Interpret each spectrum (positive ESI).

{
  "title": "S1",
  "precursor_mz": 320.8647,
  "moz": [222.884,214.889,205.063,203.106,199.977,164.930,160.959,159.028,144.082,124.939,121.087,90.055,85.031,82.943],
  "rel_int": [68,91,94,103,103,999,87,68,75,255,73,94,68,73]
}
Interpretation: Small ions: 90.055 C3H8NO2+. Elutes at 0.8 min.

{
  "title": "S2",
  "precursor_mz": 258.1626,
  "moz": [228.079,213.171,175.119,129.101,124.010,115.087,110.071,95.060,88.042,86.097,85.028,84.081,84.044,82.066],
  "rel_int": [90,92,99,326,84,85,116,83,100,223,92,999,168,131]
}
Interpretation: Small ions: 115.087 C5H11N2O+, 95.060 C5H7N2+, 86.097 C5H12N+, 84.081 C5H10N+, 82.066 C5H8N+. Possible markers: 86.097 (leucine or isoleucine immonium), 84.081 (lysine or pipecolate immonium). Elutes at 2.3 min.

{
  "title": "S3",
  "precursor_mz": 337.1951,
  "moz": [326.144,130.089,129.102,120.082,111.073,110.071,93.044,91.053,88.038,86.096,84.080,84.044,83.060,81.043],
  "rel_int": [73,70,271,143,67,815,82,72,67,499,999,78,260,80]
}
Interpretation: Small ions: 120.082 C8H10N+, 86.096 C5H12N+, 84.080 C5H10N+. Possible markers: 86.096 (leucine or isoleucine immonium), 84.080 (lysine or pipecolate immonium). Elutes at 2.4 min.

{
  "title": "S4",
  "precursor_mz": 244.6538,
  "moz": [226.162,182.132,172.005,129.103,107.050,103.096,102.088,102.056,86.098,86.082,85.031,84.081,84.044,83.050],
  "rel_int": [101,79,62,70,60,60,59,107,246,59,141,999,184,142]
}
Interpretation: Unknown. Elutes at 2.4 min.

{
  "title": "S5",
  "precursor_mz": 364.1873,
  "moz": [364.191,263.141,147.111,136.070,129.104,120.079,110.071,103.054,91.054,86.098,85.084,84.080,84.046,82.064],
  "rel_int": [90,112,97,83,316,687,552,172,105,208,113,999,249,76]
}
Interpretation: Small ions: 129.104 C6H13N2O+, 103.054 C8H7+, 86.098 C5H12N+, 84.080 C5H10N+, 84.046 C4H6NO+. Possible markers: 86.098 (leucine or isoleucine immonium), 84.080 (lysine or pipecolate immonium), 84.046 (glutamate or glutamine fragment). Ranked ion formulas (unconfirmed): C18H26N3O5+ (79% of fragment height). Elutes at 2.4 min.

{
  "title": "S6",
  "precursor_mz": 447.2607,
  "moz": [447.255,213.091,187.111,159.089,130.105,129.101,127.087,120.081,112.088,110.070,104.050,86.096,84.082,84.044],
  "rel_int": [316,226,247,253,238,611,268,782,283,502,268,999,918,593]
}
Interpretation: Small ions: 120.081 C8H10N+, 104.050 C7H6N+, 86.096 C5H12N+, 84.082 C5H10N+, 84.044 C4H6NO+. Possible markers: 120.081 (phenylalanine immonium), 86.096 (leucine or isoleucine immonium), 84.082 (lysine or pipecolate immonium). Ranked ion formulas (unconfirmed): C23H35N4O5+ (88% of fragment height). Elutes at 2.5 min.

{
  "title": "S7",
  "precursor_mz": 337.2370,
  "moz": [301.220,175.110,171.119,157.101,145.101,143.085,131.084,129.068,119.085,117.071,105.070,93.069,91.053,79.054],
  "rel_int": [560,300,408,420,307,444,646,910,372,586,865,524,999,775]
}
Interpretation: Tentatively dinoprost, CCCCCC(O)C=CC1C(O)CC(O)C1CC=CCCCC(=O)O (C20H34O5, [M+H-H2O]+). Elutes at 2.8 min.
Peaks: 79.054 C6H7+; 91.053 C7H7+; 93.069 C7H9+; 105.070 C8H9+; 117.071 C9H9+; 119.085 C9H11+; 143.085 C11H11+; 145.101 C11H13+; 157.101 C12H13+; 175.110 C12H15O+
Structure candidates, most likely first: dinoprost, CCCCCC(O)C=CC1C(O)CC(O)C1CC=CCCCC(=O)O as [M+H-H2O]+, p=0.52; PGB1, CCCCCC(O)C=CC1=C(CCCCCCC(=O)O)C(=O)CC1 as [M+H]+, p=0.11; 5-F2c-IsoP, CCCCCC=CCC1C(O)CC(O)C1C=CC(O)CCCC(=O)O as [M+H-H2O]+, p=0.05; something else, p=0.32

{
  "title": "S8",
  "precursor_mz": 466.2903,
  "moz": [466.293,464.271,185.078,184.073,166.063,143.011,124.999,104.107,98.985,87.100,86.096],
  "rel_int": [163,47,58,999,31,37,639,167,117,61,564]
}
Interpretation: Ion C22H45NO7P+, likely [M+H]+ of C22H44NO7P; structure open. Class: Glycerophospholipids. Elutes at 3.1 min.
Peaks: 86.096 C5H12N+; 98.985 H4O4P+; 104.107 C5H14NO+; 124.999 C2H6O4P+; 184.073 C5H15NO4P+; 466.293 C22H45NO7P+ (precursor)

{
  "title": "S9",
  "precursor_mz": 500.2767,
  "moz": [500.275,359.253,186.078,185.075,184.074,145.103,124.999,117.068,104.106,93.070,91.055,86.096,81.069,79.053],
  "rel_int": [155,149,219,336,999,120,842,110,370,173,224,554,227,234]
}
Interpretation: Ion formula probably C23H44NNaO7P+. Another ion of the same compound would help confirm this. Elutes at 3.3 min.
Peaks: 86.096 C5H12N+; 91.055 C7H7+; 93.070 C7H9+; 104.106 C5H14NO+; 359.253 C21H36NaO3+; 500.275 C23H44NNaO7P+ (precursor)

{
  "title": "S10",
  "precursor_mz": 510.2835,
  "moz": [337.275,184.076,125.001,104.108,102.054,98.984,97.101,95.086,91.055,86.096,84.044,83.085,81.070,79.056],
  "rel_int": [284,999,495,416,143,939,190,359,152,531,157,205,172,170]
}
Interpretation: Small ions: 104.108 C5H14NO+, 102.054 C4H8NO2+, 97.101 C7H13+, 95.086 C7H11+, 91.055 C7H7+, 86.096 C5H12N+, 84.044 C4H6NO+, 83.085 C6H11+, 81.070 C6H9+. Possible markers: 104.108 (choline), 91.055 (benzyl or tropylium), 84.044 (glutamate or glutamine fragment). Ranked ion formulas (unconfirmed): C23H45NO9P+ (100% of fragment height). Elutes at 3.9 min.

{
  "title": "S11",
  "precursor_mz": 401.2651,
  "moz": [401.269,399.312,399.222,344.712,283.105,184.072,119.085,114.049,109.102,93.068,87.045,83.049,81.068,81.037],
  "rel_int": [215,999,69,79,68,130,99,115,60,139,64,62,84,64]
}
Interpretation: Ion formula probably C23H38NaO4+. Another ion of the same compound would help confirm this. Some main peaks are unassigned, so the spectrum may be mixed. Elutes at 3.9 min.

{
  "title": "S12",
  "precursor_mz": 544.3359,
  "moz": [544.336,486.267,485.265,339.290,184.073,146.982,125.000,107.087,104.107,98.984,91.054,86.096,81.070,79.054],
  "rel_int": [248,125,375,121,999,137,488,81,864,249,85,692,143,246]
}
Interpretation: Ion formula probably C26H52NNaO7P+. Elutes at 4.3 min.
Peaks: 79.054 C6H7+; 81.070 C6H9+; 86.096 C5H12N+; 91.054 C7H7+; 104.107 C5H14NO+; 107.087 C8H11+; 146.982 C2H5NaO4P+; 339.290 C21H39O3+; 485.265 C23H43NaO7P+; 544.336 C26H52NNaO7P+ (precursor)

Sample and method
Organism: Mus musculus
Instrument: maXis
Study design: Mice were infected with Trypanosoma cruzi strains and hearts were sampled during acute and chronic infection alongside uninfected age-matched controls. Hearts were divided into sections from base to apex and extracted with aqueous and organic solvents to map metabolite changes in Chagas disease.
Preparation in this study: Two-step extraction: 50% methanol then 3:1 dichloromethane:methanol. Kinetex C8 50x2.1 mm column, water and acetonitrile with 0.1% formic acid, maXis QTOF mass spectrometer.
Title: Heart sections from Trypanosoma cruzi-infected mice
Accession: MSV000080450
